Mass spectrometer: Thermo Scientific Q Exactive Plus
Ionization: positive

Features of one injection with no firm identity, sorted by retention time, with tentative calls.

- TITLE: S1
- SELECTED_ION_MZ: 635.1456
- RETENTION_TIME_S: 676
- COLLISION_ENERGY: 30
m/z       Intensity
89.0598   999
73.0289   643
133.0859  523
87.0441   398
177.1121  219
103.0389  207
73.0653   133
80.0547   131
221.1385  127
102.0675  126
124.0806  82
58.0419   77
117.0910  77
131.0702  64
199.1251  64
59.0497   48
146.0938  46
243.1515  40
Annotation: By mass alone: 131.0702 C6H11O3+, 117.0910 C6H13O2+, 103.0389 C4H7O3+, 89.0598 C4H9O2+, 87.0441 C4H7O2+, 73.0653 C4H9O+, 73.0289 C3H5O2+. No formula scored well. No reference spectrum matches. The spectrum may be mixed.

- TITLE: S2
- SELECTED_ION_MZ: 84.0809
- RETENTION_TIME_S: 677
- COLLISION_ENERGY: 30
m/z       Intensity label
84.0809   999       precursor
56.0501   608       C3H6N+ (C2H4 lost)
67.7919   230
67.7961   180
54.3920   47
68.8114   40
73.3979   40
53.4329   40
51.3309   40
53.2353   37
Annotation: Likely formula C5H9N ([M+H]+, ion C5H10N+). A better scan would help confirm this. Estimated probability 0.70.
Chance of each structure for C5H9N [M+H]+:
Pentanenitrile, CCCCC#N, p=0.33
2-Methylbutyronitrile, CCC(C)C#N, p=0.08
2-ethyl-3-methyl-2H-azirine, CCC1N=C1C, p=0.05
something else, p=0.54

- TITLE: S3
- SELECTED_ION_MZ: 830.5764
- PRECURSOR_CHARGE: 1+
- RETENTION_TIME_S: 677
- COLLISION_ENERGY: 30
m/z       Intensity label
389.2682  999       C24H37O4+
407.2789  847       C24H39O5+
371.2579  843       C24H35O3+
353.2474  568       C24H33O2+
424.3052  456       C24H42NO5+
335.2370  195       C24H31O+
390.2715  147
372.2614  117
408.2825  111
354.2506  82
89.0597   70
229.1588  69        C16H21O+
425.3085  68
317.2267  58        C24H29+
227.1429  56        C16H19O+
73.0288   48        C3H5O2+
159.1168  47        C12H15+
211.1477  46        C16H19+
Annotation: [2M+NH4]+ of C24H38O5; probably 3-Dehydrocholic acid, CC(CCC(=O)O)C1CCC2C3C(O)CC4CC(=O)CCC4(C)C3CC(O)C12C or a near isomer. Class: Steroids and steroid derivatives. Another ion of the same compound would help confirm this. Estimated probability 0.80.

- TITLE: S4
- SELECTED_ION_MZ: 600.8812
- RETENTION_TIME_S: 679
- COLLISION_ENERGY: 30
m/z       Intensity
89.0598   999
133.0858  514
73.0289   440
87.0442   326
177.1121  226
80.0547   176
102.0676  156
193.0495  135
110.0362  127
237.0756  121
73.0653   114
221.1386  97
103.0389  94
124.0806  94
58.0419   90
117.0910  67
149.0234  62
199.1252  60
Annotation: By mass alone: 117.0910 C6H13O2+, 103.0389 C4H7O3+, 89.0598 C4H9O2+, 87.0442 C4H7O2+, 73.0653 C4H9O+, 73.0289 C3H5O2+. No formula scored well. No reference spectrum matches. The spectrum may be mixed.

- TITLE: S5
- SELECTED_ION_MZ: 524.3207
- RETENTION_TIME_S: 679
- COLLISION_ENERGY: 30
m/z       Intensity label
89.0598   999
73.0289   663       C3H5O2+
133.0859  541
87.0442   341       C4H7O2+
110.0363  315       C6H6O2+•
470.2900  297       C28H40NO5+ (3 H2O lost)
177.1121  245
102.0675  195
80.0548   184
337.2529  141
124.0807  140
134.0448  140       C4H8NO4+
488.2999  130       C28H42NO6+ (2 H2O lost)
103.0390  126       C4H7O3+
58.0420   125
193.0493  99        C10H9O4+
221.1383  95
88.0233   85
Annotation: [M+H]+ of C28H45NO8; probably Asp-CA, CC(CCC(=O)NC(CC(=O)O)C(=O)O)C1CCC2C3C(O)CC4CC(O)CCC4(C)C3CC(O)C12C or a near isomer. Class: Steroids and steroid derivatives. Estimated probability 0.77. The spectrum may be mixed.

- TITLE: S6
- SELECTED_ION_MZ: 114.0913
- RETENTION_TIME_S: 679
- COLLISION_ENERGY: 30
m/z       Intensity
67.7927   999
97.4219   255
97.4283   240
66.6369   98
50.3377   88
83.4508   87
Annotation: Tentative composition C6H12NO+. A better scan would help confirm this. Much of the strong signal is not assigned to this ion.

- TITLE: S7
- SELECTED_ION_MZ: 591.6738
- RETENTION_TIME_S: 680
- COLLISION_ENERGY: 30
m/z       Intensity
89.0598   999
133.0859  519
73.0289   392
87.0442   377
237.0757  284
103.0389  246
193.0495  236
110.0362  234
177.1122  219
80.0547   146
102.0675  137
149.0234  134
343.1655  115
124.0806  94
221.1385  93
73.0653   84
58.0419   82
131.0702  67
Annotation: By mass alone: 131.0702 C6H11O3+, 103.0389 C4H7O3+, 89.0598 C4H9O2+, 87.0442 C4H7O2+, 73.0653 C4H9O+, 73.0289 C3H5O2+. No formula scored well. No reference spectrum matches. The spectrum may be mixed.

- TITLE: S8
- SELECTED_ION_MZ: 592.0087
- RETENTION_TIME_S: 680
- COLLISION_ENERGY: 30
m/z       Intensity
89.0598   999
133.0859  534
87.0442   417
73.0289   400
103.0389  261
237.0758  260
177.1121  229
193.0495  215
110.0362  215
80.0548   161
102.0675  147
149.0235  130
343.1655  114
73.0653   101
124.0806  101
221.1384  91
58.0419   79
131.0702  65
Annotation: By mass alone: 131.0702 C6H11O3+, 103.0389 C4H7O3+, 89.0598 C4H9O2+, 87.0442 C4H7O2+, 73.0653 C4H9O+, 73.0289 C3H5O2+. No formula scored well. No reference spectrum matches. The spectrum may be mixed.

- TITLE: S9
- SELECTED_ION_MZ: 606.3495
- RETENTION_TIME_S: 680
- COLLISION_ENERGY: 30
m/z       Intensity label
89.0598   999
133.0858  531
73.0289   450       C3H5O2+
87.0442   382       C4H7O2+
237.0757  333       C12H13O5+
193.0495  275       C10H9O4+
103.0389  223       C4H7O3+
177.1121  218
102.0675  185
80.0547   164
110.0362  156       C6H6O2+•
180.1019  147       C10H14NO2+
149.0234  135       C8H5O3+
73.0653   104       C4H9O+
124.0812  103
221.1385  97
58.0419   88
303.1702  77        C17H23N2O3+
Annotation: Tentative composition C30H48N5O8+. This spectrum alone may not be enough to confirm it. Estimated probability 0.69. The spectrum may be mixed.

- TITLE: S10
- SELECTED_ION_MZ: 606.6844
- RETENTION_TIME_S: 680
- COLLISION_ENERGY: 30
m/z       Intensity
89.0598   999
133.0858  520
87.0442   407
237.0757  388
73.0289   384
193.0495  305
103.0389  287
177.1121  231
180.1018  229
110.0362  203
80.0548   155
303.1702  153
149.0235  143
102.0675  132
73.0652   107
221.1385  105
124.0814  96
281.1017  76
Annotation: By mass alone: 103.0389 C4H7O3+, 89.0598 C4H9O2+, 87.0442 C4H7O2+, 73.0652 C4H9O+, 73.0289 C3H5O2+. No formula scored well. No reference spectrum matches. The spectrum may be mixed.

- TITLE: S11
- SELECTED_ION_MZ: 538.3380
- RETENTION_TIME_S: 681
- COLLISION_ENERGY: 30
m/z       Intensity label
484.3055  999       C29H42NO5+ (3 H2O lost)
89.0598   750
148.0604  740       C5H10NO4+
337.2525  508
502.3160  479       C29H44NO6+ (2 H2O lost)
133.0859  398
73.0289   396       C3H5O2+
110.0362  396       C6H6O2+•
130.0499  336       C5H8NO3+
319.2422  291
87.0441   286       C4H7O2+
520.3261  249       C29H46NO7+ (H2O lost)
209.1325  236       C16H17+
84.0445   205       C4H6NO+
177.1122  179
485.3088  170
102.0549  162       C4H8NO2+
103.0389  158       C4H7O3+
Annotation: [M+H]+ of C29H47NO8; probably Glu-CA, CC(CCC(=O)NC(CCC(=O)O)C(=O)O)C1CCC2C3C(O)CC4CC(O)CCC4(C)C3CC(O)C12C or a near isomer. Class: Steroids and steroid derivatives. Estimated probability 0.87. The spectrum may be mixed.
Chance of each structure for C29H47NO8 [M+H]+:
Glu-CA, CC(CCC(=O)NC(CCC(=O)O)C(=O)O)C1CCC2C3C(O)CC4CC(O)CCC4(C)C3CC(O)C12C, p=0.15
something else, p=0.85

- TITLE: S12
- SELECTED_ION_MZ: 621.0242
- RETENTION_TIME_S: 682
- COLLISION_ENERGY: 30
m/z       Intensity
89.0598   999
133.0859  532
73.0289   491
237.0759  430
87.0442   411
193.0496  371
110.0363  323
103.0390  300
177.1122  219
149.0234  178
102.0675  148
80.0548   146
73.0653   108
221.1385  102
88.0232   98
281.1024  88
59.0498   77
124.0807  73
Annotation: By mass alone: 103.0390 C4H7O3+, 89.0598 C4H9O2+, 87.0442 C4H7O2+, 73.0653 C4H9O+, 73.0289 C3H5O2+, 59.0498 C3H7O+. Tentative formulas, best first: C18H23O20P2+ (score 0.15, explains 90%). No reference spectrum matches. The spectrum may be mixed.

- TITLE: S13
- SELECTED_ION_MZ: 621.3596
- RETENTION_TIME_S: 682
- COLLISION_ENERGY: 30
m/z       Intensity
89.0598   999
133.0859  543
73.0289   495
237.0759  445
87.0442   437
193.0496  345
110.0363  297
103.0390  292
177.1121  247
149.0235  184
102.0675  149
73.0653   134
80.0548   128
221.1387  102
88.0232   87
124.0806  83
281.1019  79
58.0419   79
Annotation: By mass alone: 103.0390 C4H7O3+, 89.0598 C4H9O2+, 87.0442 C4H7O2+, 73.0653 C4H9O+, 73.0289 C3H5O2+. Tentative formulas, best first: C29H53N2O12+ (score 0.25, explains 90%). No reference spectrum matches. The spectrum may be mixed.

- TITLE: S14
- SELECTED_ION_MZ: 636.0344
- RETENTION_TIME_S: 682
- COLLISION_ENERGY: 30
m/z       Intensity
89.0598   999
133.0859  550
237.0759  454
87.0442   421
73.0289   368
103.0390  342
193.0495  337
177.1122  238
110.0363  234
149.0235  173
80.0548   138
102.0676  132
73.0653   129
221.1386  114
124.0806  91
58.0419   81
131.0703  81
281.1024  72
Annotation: By mass alone: 131.0703 C6H11O3+, 103.0390 C4H7O3+, 89.0598 C4H9O2+, 87.0442 C4H7O2+, 73.0653 C4H9O+, 73.0289 C3H5O2+. No formula scored well. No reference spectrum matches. The spectrum may be mixed.

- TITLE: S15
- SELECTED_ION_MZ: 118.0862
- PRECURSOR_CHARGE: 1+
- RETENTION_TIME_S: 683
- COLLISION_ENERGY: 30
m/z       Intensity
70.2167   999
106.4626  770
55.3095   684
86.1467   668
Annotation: Tentative composition C5H12NO2+. A better scan would help confirm this. Much of the strong signal is not assigned to this ion.

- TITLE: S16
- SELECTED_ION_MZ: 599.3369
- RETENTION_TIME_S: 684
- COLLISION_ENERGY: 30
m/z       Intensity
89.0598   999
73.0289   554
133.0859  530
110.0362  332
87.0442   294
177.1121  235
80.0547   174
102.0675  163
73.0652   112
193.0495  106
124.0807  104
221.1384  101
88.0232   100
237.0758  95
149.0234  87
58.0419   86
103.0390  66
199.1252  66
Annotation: By mass alone: 103.0390 C4H7O3+, 89.0598 C4H9O2+, 87.0442 C4H7O2+, 73.0652 C4H9O+, 73.0289 C3H5O2+. No formula scored well. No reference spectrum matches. The spectrum may be mixed.

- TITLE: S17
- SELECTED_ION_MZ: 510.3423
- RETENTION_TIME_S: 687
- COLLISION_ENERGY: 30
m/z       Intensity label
110.0362  999       C6H6O2+•
89.0598   832
456.3109  630       C28H42NO4+ (3 H2O lost)
120.0655  508       C4H10NO3+
133.0859  430
337.2527  313
474.3211  293       C28H44NO5+ (2 H2O lost)
73.0289   278       C3H5O2+
88.0232   274
193.0495  236       C10H9O4+
87.0442   220       C4H7O2+
149.0235  198       C8H5O3+
177.1122  187
102.0550  161       C4H8NO2+
319.2425  160
74.0605   156       C3H8NO+
209.1325  124       C16H17+
457.3142  109
Annotation: [M+H]+ of C28H47NO7; probably Thr-CA, CC(O)C(NC(=O)CCC(C)C1CCC2C3C(O)CC4CC(O)CCC4(C)C3CC(O)C12C)C(=O)O or a near isomer. Class: Steroids and steroid derivatives. Estimated probability 0.83. The spectrum may be mixed.

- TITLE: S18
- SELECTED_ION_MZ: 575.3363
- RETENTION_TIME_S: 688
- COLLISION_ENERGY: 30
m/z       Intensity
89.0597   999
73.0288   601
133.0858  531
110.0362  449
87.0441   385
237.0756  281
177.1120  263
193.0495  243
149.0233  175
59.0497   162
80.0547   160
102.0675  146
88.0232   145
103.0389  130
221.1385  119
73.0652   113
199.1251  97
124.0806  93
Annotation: By mass alone: 103.0389 C4H7O3+, 89.0597 C4H9O2+, 87.0441 C4H7O2+, 73.0652 C4H9O+, 73.0288 C3H5O2+, 59.0497 C3H7O+. No formula scored well. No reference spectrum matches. The spectrum may be mixed.

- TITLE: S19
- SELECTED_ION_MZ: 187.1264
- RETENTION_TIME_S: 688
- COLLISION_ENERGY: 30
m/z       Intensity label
88.0216   999       C3H6NS+ (C6H13N lost)
187.1262  421       precursor
83.0858   203       C6H11+ (piece *C1CCCCC1)
119.9753  68
163.9400  50
55.9350   49
55.0548   47        C4H7+ (C5H12N2S lost)
105.0482  44        C3H9N2S+ (C6H10 lost)
123.9454  42
118.9672  36
142.0683  27
90.9475   26
181.9509  26
146.9616  25
59.9909   23
128.9509  21
136.9531  21
Annotation: [M+H]+ of C9H18N2S, probably 3-cyclohexyl-1,1-dimethylthiourea, CN(C)C(=S)NC1CCCCC1. Estimated probability 0.72.
Chance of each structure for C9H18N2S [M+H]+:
3-cyclohexyl-1,1-dimethylthiourea, CN(C)C(=S)NC1CCCCC1, p=0.72
something else, p=0.28

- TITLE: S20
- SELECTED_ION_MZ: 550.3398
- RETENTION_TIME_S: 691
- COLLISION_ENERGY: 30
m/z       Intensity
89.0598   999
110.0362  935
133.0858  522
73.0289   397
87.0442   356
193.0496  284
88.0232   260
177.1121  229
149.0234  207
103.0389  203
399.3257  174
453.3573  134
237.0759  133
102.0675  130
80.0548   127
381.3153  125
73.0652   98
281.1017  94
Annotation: By mass alone: 103.0389 C4H7O3+, 89.0598 C4H9O2+, 87.0442 C4H7O2+, 73.0652 C4H9O+, 73.0289 C3H5O2+. Tentative formulas, best first: C27H54NO6P2+ (score 0.09, explains 91%). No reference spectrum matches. The spectrum may be mixed.

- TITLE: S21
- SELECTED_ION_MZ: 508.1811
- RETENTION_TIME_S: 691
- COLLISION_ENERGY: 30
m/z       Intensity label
193.0495  999       C10H9O4+
237.0758  978       C12H13O5+
385.0916  718
473.1439  698       C24H25O10+ (H2O + NH3 lost)
429.1180  575       C22H21O9+ (C2H9NO2 lost)
281.1020  574       C14H17O6+
149.0234  457       C8H5O3+
89.0598   352       C4H9O2+
110.0362  309       C6H6O2+•
73.0289   220       C3H5O2+
133.0859  199
87.0442   135       C4H7O2+
341.0658  126
88.0231   101
255.0865  97        C12H15O6+
386.0948  94
359.0756  93        C18H15O8+ (C6H15NO3 lost)
59.0497   88        C3H7O+
Annotation: Likely formula C24H26O11 ([M+NH4]+, ion C24H30NO11+). Estimated probability 0.78.

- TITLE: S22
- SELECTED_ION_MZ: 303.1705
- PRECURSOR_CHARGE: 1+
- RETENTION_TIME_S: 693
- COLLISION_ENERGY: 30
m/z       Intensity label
303.1703  999       precursor
243.1492  624       C15H19N2O+ (C2H4O2 lost)
166.0863  92        C9H12NO2+ (C8H11NO lost)
180.1018  91        C10H14NO2+ (C7H9NO lost)
124.0757  58        C7H10NO+ (C10H13NO2 lost)
244.1530  54
230.1412  47
148.0758  45        C9H10NO+ (C8H13NO2 lost)
285.1598  35        C17H21N2O2+ (H2O lost)
228.1256  30
215.1179  28        C13H15N2O+ (C4H8O2 lost)
226.1227  24
267.1489  17
174.0919  16
214.1094  16
274.1311  13
Annotation: Tentatively CCC1=C(C)C(=O)NC1=Cc1[nH]c(C)c(CCC(=O)O)c1C or a related isomer (C17H22N2O3, [M+H]+). Class: Tetrapyrroles and derivatives. Estimated probability 0.52.
Chance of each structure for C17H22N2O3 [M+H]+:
CCC1=C(C)C(=O)NC1=Cc1[nH]c(C)c(CCC(=O)O)c1C, p=0.29
CCC1=C(CC)C(=Cc2[nH]cc(CCC(=O)O)c2C)NC1=O, p=0.05
CCC1=C(C)C(=O)NC1=Cc1cc(C)c(CCCC(=O)O)[nH]1, p=0.04
something else, p=0.62

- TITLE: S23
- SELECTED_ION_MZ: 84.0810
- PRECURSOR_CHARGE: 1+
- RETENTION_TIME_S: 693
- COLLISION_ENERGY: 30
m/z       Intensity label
84.0810   999       precursor
56.0501   538       C3H6N+ (C2H4 lost)
67.7903   436
52.2645   44
Annotation: Composition C5H10N+; not identified further. A better scan would help confirm this. Estimated probability 0.98.
Chance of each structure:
Prolinol, OCC1CCCN1 as [M+H-H2O]+, p=0.24
piperidin-3-ol, OC1CCCNC1 as [M+H-H2O]+, p=0.09
Tetrahydropyridine, C1=CNCCC1 as [M+H]+, p=0.04
something else, p=0.63

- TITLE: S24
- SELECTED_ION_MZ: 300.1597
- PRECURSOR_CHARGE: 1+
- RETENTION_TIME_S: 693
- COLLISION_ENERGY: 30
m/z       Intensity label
300.1598  999       precursor
215.0703  835       C13H11O3+ (C5H11N lost)
112.0757  815       C6H10NO+ (C12H12O2 lost)
169.0648  622       C12H9O+ (C6H13NO2 lost)
141.0698  256       C11H9+ (C7H13NO3 lost)
69.0704   250       C5H9+
86.0966   245       C5H12N+
197.0598  234       C13H9O2+ (C5H13NO lost)
187.0753  226       C12H11O2+ (C6H11NO lost)
131.0492  118       C9H7O+ (C9H15NO2 lost)
173.0599  115       C11H9O2+ (C7H13NO lost)
84.0811   107       C5H10N+
149.0597  77        C9H9O2+ (C9H13NO lost)
164.1069  71        C10H14NO+ (C8H8O2 lost)
216.0738  47
152.1070  45        C9H14NO+ (C9H8O2 lost)
103.0542  29
113.0789  27
Annotation: Tentatively O=C(C=CC=CC=Cc1ccc(O)c(O)c1)N1CCCCC1 (C18H21NO3, [M+H]+). Estimated probability 0.56.
Chance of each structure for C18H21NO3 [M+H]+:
O=C(C=CC=CC=Cc1ccc(O)c(O)c1)N1CCCCC1, p=0.56
something else, p=0.44

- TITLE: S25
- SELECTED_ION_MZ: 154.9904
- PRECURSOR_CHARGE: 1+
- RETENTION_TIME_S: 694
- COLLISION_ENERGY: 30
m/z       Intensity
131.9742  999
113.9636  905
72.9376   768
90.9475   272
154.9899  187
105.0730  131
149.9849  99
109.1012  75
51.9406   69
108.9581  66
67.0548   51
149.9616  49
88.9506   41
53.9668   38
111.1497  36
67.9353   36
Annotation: Reads as inorganic or metal-containing ion. Estimated probability 0.80.
